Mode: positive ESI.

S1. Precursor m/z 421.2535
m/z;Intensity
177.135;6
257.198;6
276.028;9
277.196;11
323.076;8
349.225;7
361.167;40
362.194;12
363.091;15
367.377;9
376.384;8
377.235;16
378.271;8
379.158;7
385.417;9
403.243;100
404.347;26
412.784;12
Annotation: Precursor loses H2O to 403.243. Tentative formulas, best first: C23H37N2O3S+ (score 0.10, explains 52%). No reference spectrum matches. Retention time: 97 s.

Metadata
Sample origin: Homo sapiens
Acquired on: LTQ Orbitrap Velos
Method: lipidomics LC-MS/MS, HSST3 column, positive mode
Time: 48 h
Treatment: mock infection (control)
Material: primary lung fibroblasts
Data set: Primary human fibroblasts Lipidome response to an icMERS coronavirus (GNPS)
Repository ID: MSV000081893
